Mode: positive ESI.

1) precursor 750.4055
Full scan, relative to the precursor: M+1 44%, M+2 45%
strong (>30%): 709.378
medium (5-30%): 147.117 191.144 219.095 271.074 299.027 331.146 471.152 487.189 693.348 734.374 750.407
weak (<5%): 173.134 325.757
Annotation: Not annotated. RT = 0.7 min Collision energy 50.

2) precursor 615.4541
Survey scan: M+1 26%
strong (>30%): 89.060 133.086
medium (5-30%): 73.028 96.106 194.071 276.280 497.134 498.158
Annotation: Fragments with one fitting formula: 89.060 C4H9O2+, 73.028 C3H5O2+. RT = 0.7 min Collision energy 50.

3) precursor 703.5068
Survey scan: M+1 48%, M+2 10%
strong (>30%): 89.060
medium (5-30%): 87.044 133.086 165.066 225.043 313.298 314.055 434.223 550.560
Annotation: Fragments with one fitting formula: 133.086 C6H13O3+, 89.060 C4H9O2+, 87.044 C4H7O2+. RT = 0.7 min Collision energy 50.

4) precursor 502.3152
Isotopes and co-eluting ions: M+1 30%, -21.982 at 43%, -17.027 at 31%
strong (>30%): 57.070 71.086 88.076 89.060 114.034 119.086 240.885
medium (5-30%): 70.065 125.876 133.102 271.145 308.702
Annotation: Ion formula C29H44NO6+; adduct and structure open. This scan alone may not settle the call. (p = 0.98). RT = 0.8 min Collision energy 50.
Peaks:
  133.102 C10H13+
  119.086 C9H11+
  71.086 C5H11+
  57.070 C4H9+

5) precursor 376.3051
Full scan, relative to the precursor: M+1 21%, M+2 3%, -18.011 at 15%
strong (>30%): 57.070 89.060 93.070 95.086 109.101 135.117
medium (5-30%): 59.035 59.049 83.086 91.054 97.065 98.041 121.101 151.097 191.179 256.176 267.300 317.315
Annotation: Ion C20H42NO5+, likely [M+NH4]+ of C20H38O5; structure open. (p = 0.80). RT = 0.8 min Collision energy 50.
Peaks:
  191.179 C14H23+
  135.117 C10H15+
  121.101 C9H13+
  109.101 C8H13+
  97.065 C6H9O+
  95.086 C7H11+
  93.070 C7H9+
  91.054 C7H7+
  83.086 C6H11+
  59.049 C3H7O+
  57.070 C4H9+

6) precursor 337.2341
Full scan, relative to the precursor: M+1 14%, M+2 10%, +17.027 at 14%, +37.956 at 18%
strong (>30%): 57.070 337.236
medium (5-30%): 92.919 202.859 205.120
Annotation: [M+Na]+ of C18H34O4, probably Dibutyl sebacate, CCCCOC(=O)CCCCCCCCC(=O)OCCCC. This ion alone may not settle the call. (p = 0.75). RT = 0.8 min Collision energy 50.
Peaks:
  337.236 C18H34NaO4+ (precursor)
  205.120 C11H18NaO2+
  57.070 C4H9+

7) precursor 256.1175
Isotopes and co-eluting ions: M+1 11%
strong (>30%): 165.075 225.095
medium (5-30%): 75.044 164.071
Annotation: Ion formula C12H18NO5+; adduct and structure open. This scan alone may not settle the call. (p = 0.93). RT = 0.9 min Collision energy 50.
Ranked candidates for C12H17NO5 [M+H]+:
  COC(=O)C1C(=O)C(C(=O)OC)C2CCC1N2C 0.22
  COC(=O)C(=CC=CN1CCOCC1)C(=O)OC 0.09
  none of these 0.69
Peaks:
  165.075 C6H13O5+ (loss of C6H5N)
  164.071 C9H10NO2+ (loss of C3H8O3)
  75.044 C3H7O2+

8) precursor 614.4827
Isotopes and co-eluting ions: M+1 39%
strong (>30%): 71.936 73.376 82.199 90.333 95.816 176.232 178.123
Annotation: Best ion formula, uncertain: C31H68NO10+. This scan alone may not settle the call. Some main peaks are unassigned, so the spectrum may be mixed. RT = 1.4 min Collision energy 50.

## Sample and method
MS platform: Thermo Orbitrap Exploris 240
Run type: pooled QC
Sample: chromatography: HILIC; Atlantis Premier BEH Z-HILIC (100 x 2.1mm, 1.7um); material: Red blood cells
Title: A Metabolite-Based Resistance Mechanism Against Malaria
